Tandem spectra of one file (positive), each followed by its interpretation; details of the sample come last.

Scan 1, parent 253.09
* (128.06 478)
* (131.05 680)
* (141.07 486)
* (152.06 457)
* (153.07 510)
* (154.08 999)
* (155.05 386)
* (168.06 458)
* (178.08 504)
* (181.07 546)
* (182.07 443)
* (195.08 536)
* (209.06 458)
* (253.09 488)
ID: Best ion formula, uncertain: C16H13O3+. Elutes at 3.7 min.

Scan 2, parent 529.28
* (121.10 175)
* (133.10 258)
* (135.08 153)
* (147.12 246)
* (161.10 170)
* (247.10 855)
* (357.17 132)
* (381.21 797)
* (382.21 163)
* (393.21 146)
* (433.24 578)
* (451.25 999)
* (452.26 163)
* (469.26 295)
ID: Best ion formula, uncertain: C30H41O8+. Elutes at 3.8 min.

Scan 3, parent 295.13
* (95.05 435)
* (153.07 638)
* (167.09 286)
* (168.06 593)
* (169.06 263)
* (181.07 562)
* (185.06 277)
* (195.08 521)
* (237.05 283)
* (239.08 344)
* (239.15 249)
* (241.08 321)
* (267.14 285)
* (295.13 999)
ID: Best ion formula, uncertain: C19H19O3+. This ion alone may not settle the call. Elutes at 4.0 min.

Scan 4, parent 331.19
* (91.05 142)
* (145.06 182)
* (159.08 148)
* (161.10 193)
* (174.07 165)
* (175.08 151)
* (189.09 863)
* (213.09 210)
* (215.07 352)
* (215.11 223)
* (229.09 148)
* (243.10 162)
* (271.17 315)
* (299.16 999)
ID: Best ion formula, uncertain: C20H27O4+. Elutes at 4.0 min.

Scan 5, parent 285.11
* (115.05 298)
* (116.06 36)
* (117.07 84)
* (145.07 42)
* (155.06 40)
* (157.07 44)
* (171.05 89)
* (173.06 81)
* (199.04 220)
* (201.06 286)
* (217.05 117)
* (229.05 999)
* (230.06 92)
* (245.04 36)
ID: Ion C17H17O4+, likely [M+H]+ of C17H16O4; structure open. Elutes at 4.0 min.
Candidates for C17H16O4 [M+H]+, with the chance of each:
- 8% 4-methoxy-9-(3-methylbut-2-enyl)furo[3,2-g]chromen-7-one, COc1c2ccoc2c(CC=C(C)C)c2oc(=O)ccc12
- 4% 6-methoxy-5-(3-methylbut-2-enyl)furo[2,3-h]chromen-2-one, COc1c(CC=C(C)C)c2ccc(=O)oc2c2ccoc12
- 88% none of these

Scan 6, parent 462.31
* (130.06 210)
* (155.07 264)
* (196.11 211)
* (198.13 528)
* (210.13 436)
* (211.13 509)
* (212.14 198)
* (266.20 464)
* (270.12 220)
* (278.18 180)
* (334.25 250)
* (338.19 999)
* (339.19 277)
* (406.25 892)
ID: Likely echinulin, C=CC(C)(C)c1[nH]c2c(CC=C(C)C)cc(CC=C(C)C)cc2c1CC1N=C(O)C(C)N=C1O (C29H39N3O2, [M+H]+). Class: Carboxylic acids and derivatives. Elutes at 4.1 min.
Candidates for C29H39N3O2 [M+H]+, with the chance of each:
- 79% echinulin, C=CC(C)(C)c1[nH]c2c(CC=C(C)C)cc(CC=C(C)C)cc2c1CC1N=C(O)C(C)N=C1O
- 4% C=CC(C)(C)c1[nH]c2cc(CC=C(C)C)c(CC=C(C)C)cc2c1CC1NC(=O)C(C)NC1=O
- 17% none of these

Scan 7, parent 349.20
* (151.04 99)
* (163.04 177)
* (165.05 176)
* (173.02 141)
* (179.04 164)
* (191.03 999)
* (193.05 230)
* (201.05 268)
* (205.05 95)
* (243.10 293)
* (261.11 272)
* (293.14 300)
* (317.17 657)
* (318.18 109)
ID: Best ion formula, uncertain: C20H29O5+. Elutes at 4.2 min.

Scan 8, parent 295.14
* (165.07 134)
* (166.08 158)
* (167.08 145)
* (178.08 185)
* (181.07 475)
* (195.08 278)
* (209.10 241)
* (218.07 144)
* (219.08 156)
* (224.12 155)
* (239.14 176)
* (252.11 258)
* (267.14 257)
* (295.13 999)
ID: Best ion formula, uncertain: C19H19O3+. Elutes at 4.5 min.

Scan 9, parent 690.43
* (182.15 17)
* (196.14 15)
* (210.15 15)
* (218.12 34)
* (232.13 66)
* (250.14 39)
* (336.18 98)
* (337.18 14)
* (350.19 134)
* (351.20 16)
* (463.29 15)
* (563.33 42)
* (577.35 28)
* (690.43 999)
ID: Ion C35H61N3NaO9+, likely [M+Na]+ of C35H61N3O9; structure open. Elutes at 4.5 min.
Candidates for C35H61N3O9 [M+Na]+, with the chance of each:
- 33% Enniatin A1, CCC(C)C1C(=O)OC(C(C)C)C(=O)N(C)C(C(C)CC)C(=O)OC(C(C)C)C(=O)N(C)C(C(C)C)C(=O)OC(C(C)C)C(=O)N1C
- 8% CCC(C)C1OC(=O)C(C(C)C)N(C)C(=O)C(C(C)C)OC(=O)C(CC(C)C)N(C)C(=O)C(C(C)C)OC(=O)C(C(C)C)N(C)C1=O
- 6% CCC(C)C1C(=O)OC(C(C)C)C(=O)N(C)C(CC(C)C)C(=O)OC(C(C)C)C(=O)N(C)C(C(C)C)C(=O)OC(C(C)C)C(=O)N1C
- 5% Enniatin E, CCC(C)C1C(=O)OC(C(C)C)C(=O)N(C)C(C(C)C)C(=O)OC(C(C)C)C(=O)N(C)C(CC(C)C)C(=O)OC(C(C)C)C(=O)N1C
- 48% none of these

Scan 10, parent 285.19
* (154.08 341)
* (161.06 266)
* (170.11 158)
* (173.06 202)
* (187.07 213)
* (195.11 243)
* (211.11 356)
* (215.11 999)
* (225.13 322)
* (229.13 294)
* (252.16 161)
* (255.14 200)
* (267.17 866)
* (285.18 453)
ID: Best ion formula, uncertain: C19H25O2+. Elutes at 4.6 min.

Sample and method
Mass spectrometer: Maxis II HD Bruker q-TOF
Study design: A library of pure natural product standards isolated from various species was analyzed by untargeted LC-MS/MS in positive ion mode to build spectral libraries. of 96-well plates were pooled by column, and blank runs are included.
Sample: run type: standard
Data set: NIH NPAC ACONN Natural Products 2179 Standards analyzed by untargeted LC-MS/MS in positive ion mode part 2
